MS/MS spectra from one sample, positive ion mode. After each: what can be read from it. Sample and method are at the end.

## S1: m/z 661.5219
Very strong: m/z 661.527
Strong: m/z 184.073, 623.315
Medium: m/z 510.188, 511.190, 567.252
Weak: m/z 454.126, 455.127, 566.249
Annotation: Ion formula C36H74N2O6P+; adduct and structure open. This scan alone may not settle the call. RT 4.8 min.

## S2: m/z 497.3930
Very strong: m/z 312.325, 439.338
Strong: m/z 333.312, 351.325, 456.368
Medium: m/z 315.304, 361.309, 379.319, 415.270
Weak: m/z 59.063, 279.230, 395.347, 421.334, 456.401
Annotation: Tentative composition C28H53N2O5+. Another ion of the same compound would help confirm this. (p = 0.83). RT 4.1 min.
Assigned peaks: 279.230 = C18H31O2+; 312.325 = C20H42NO+ loss of C8H11NO4; 315.304 = C23H39+ loss of C5H14N2O5; 333.312 = C18H41N2O3+ loss of C10H12O2; 351.325 = C23H43O2+ loss of C5H10N2O3; 361.309 = C24H41O2+ loss of C4H12N2O3; 456.368 = C26H50NO5+ loss of C2H3N

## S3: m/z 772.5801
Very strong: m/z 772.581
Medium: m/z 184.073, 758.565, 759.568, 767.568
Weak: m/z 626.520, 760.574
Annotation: Tentative composition C43H83NO8P+. Class: Glycerophospholipids. (p = 0.80). RT 6.6 min.
Assigned peaks: 184.073 = C5H15NO4P+; 758.565 = C42H81NO8P+ loss of CH2; 772.581 = precursor

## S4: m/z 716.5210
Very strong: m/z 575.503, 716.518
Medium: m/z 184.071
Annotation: Tentative composition C39H75NO8P+. Class: Glycerophospholipids. (p = 0.87). RT 6.5 min.
Assigned peaks: 575.503 = C37H67O4+ loss of C2H8NO4P; 716.518 = precursor

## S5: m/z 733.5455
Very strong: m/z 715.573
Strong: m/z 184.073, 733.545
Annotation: Tentative composition C39H78N2O8P+. Another ion of the same compound would help confirm this. Some main peaks are unassigned, so the spectrum may be mixed. RT 5.8 min.

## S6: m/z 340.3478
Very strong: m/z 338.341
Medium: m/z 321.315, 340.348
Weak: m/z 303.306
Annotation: Tentative composition C22H44NO+. What was isolated is the M+2 isotope of that ion. (p = 0.59). RT 4.5 min.

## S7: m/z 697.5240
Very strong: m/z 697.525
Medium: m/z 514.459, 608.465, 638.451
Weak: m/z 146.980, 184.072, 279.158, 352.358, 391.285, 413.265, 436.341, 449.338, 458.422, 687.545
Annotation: Likely the lipid SM 32:1;O2 (C37H75N2O6P, [M+Na]+). (p = 0.74). RT 5.4 min.
Assigned peaks: 352.358 = C23H46NO+; 638.451 = C34H66NNaO6P+ loss of C3H9N; 697.525 = precursor

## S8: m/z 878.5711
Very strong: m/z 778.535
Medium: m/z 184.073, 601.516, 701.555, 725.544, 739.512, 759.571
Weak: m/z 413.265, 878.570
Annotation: Tentative composition C45H85NO13P+. This spectrum alone may not be enough to confirm it. (p = 0.64). RT 5.4 min.
Assigned peaks: 184.073 = C5H15NO4P+; 413.265 = C19H42O7P+; 601.516 = C39H69O4+; 701.555 = C40H77O9+ loss of C5H8NO4P; 739.512 = C38H76O11P+ loss of C7H9NO2; 878.570 = precursor

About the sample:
Sample origin: Homo sapiens
Run details: material: plasma
Title: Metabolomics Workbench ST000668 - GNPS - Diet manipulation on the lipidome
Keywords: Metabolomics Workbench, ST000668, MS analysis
